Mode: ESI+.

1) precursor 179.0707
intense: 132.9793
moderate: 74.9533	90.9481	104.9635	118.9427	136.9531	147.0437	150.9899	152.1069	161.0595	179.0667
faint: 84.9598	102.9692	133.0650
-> Ion formula probably C10H11O3+. This ion alone may not settle the call. Much of the strong signal is not assigned to this ion. The spectrum may be mixed. RT = 35 s Collision energy 40.

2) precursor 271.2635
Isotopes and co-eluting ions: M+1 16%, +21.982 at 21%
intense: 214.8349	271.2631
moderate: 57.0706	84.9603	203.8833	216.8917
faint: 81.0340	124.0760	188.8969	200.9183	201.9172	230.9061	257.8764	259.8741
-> Ion C17H35O2+, likely [M+H]+ of C17H34O2; structure open. RT = 35 s Collision energy 40.

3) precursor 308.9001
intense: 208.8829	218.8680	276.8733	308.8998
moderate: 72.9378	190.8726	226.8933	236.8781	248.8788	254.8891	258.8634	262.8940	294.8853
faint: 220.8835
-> Likely inorganic or metal-containing ion. Estimated probability 0.80. The spectrum may be mixed. RT = 36 s Collision energy 40.

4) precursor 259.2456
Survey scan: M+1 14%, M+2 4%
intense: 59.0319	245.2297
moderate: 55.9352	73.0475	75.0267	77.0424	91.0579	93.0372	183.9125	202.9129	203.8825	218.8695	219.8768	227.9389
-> Unassigned. RT = 36 s Collision energy 40.

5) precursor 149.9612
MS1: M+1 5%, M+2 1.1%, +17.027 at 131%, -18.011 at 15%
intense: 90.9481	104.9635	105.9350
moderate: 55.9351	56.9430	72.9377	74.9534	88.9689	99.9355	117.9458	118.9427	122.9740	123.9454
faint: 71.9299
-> Likely inorganic or metal-containing ion. Estimated probability 0.80. RT = 36 s Collision energy 40.

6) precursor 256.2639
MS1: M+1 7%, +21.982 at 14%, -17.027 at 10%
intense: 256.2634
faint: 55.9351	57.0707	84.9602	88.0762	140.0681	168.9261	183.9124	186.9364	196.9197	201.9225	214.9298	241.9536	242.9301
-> Ion formula probably C16H34NO+. RT = 37 s Collision energy 40.

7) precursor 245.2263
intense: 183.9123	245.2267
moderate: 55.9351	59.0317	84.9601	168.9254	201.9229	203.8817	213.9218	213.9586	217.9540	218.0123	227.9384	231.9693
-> Ion formula probably C18H29+. This ion alone may not settle the call. Much of the strong signal is not assigned to this ion. The spectrum may be mixed. RT = 37 s Collision energy 40.

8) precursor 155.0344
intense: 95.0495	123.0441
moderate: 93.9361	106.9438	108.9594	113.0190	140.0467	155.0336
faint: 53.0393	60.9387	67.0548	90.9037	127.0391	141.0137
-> Ion C7H7O4+, likely [M+H]+ of C7H6O4; structure open. The spectrum may be mixed. RT = 37 s Collision energy 40.

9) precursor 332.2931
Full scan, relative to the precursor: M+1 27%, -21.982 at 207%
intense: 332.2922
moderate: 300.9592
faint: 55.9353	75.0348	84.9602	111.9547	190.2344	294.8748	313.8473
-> Ion formula probably C20H39NNaO+. This ion alone may not settle the call. RT = 38 s Collision energy 40.

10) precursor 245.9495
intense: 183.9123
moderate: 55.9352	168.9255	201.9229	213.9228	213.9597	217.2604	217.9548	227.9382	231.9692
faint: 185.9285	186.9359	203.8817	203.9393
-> Likely inorganic or metal-containing ion. Estimated probability 0.80. The spectrum may be mixed. RT = 38 s Collision energy 40.

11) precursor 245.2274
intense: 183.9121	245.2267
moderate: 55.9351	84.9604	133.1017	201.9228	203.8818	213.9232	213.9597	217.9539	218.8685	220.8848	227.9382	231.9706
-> Low-mass fragments fit 133.1017 C10H13+. The spectrum may be mixed. RT = 38 s Collision energy 40.

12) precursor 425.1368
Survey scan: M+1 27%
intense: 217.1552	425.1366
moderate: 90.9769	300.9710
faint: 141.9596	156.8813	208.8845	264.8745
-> Ion formula probably C22H26KO6+. This ion alone may not settle the call. Much of the strong signal is not assigned to this ion. RT = 39 s Collision energy 40.

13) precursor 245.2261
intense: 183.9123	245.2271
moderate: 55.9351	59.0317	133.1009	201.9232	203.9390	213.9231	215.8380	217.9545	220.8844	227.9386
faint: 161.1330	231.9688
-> Ion formula probably C18H29+. This ion alone may not settle the call. Much of the strong signal is not assigned to this ion. The spectrum may be mixed. RT = 40 s Collision energy 40.

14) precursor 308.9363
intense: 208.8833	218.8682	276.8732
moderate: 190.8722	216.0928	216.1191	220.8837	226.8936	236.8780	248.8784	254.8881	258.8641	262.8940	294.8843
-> Likely inorganic or metal-containing ion. Estimated probability 0.80. The spectrum may be mixed. RT = 40 s Collision energy 40.

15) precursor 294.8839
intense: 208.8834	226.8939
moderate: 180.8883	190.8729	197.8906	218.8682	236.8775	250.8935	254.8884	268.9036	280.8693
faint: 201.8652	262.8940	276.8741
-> Likely inorganic or metal-containing ion. Estimated probability 0.80. The spectrum may be mixed. RT = 40 s Collision energy 40.

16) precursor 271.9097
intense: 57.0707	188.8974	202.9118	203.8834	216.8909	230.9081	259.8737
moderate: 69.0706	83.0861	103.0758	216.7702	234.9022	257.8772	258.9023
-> Likely inorganic or metal-containing ion. Estimated probability 0.80. The spectrum may be mixed. RT = 40 s Collision energy 40.

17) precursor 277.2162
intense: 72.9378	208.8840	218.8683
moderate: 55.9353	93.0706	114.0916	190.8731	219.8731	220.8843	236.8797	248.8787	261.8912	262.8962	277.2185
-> Likely inorganic or metal-containing ion. Estimated probability 0.80. The spectrum may be mixed. RT = 40 s Collision energy 40.

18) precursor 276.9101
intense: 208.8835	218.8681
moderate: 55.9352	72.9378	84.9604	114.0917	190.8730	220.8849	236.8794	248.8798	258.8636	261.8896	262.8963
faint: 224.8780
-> Likely inorganic or metal-containing ion. Estimated probability 0.80. The spectrum may be mixed. RT = 40 s Collision energy 40.

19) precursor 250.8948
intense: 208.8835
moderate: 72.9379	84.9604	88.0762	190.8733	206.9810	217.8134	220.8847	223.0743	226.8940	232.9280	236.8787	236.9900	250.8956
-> Likely inorganic or metal-containing ion. Estimated probability 0.80. The spectrum may be mixed. RT = 40 s Collision energy 40.

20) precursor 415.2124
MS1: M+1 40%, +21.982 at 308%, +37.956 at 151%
intense: 119.0858 [C9H11+]
faint: 190.1412	300.9627
-> Ion formula probably C24H31O6+. A better scan would help confirm this. Estimated probability 0.82. RT = 41 s Collision energy 40.
Structure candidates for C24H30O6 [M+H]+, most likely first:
Dimethyldibenzylidene sorbitol, Cc1ccc(C2OC3COC(c4ccc(C)c(C)c4)OC3C(C(O)CO)O2)cc1C, p=29%
CCc1ccc(C2OC3COC(c4ccc(CC)cc4)OC3C(C(O)CO)O2)cc1, p=4%
something else, p=67%

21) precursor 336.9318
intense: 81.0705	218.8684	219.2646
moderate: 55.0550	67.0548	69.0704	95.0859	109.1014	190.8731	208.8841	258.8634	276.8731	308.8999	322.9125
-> Reads as iron adduct ion (Fe2C4H16NO7Cl+). Estimated probability 0.54. The spectrum may be mixed. RT = 41 s Collision energy 40.

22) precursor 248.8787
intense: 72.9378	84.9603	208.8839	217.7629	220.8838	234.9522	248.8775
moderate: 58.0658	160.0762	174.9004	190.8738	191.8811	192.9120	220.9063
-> Likely inorganic or metal-containing ion. Estimated probability 0.80. The spectrum may be mixed. RT = 41 s Collision energy 40.

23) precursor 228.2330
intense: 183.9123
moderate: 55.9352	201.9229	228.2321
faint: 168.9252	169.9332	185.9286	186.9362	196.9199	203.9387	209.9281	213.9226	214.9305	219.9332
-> Likely inorganic or metal-containing ion. Estimated probability 0.80. The spectrum may be mixed. RT = 41 s Collision energy 40.

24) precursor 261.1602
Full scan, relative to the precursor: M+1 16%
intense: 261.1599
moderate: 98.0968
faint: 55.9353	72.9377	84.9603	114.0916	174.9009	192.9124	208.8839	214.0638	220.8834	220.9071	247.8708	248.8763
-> Likely inorganic or metal-containing ion. A better scan would help confirm this. Estimated probability 0.78. RT = 41 s Collision energy 40.

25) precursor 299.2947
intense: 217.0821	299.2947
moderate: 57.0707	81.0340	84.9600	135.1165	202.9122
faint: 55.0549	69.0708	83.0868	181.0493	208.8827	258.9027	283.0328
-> The ion is C19H39O2+. A better scan would help confirm this. The spectrum may be mixed. RT = 42 s Collision energy 40.

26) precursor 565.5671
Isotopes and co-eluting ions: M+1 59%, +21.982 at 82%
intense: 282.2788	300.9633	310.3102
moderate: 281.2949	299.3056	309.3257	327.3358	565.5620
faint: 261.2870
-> The ion is C36H73N2O2+. RT = 42 s Collision energy 40.

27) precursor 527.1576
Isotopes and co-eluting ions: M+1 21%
intense: 365.1054 [C12H22NaO11+]	527.1586 [precursor]
moderate: 203.0533 [C6H12NaO6+]
faint: 55.9731	67.8826	238.8828	300.9737	304.6799	351.6685
-> Tentatively Melezitose, OCC1OC(OC2C(O)C(CO)OC2(CO)OC2OC(CO)C(O)C(O)C2O)C(O)C(O)C1O or a related isomer (C18H32O16, [M+Na]+). Estimated probability 0.52. RT = 42 s Collision energy 40.
Structure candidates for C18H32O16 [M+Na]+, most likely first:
Melezitose, OCC1OC(OC2C(O)C(CO)OC2(CO)OC2OC(CO)C(O)C(O)C2O)C(O)C(O)C1O, p=52%
something else, p=48%

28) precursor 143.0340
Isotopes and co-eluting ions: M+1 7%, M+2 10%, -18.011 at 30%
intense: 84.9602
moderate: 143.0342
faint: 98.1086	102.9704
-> Ion formula probably C6H7O4+. Much of the strong signal is not assigned to this ion. RT = 42 s Collision energy 40.

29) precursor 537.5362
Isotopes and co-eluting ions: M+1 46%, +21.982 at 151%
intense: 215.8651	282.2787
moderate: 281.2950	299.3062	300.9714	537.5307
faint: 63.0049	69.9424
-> Ion C34H69N2O2+, likely [M+H]+ of C34H68N2O2; structure open. RT = 42 s Collision energy 40.

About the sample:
Organism: Triticum aestivum
Acquired on: Thermo Q Exactive HF-X Orbitrap
Strain: Zhoumai 22
Method: positive polarity, C18
Material: grain
Extract: 80% methanol
Sample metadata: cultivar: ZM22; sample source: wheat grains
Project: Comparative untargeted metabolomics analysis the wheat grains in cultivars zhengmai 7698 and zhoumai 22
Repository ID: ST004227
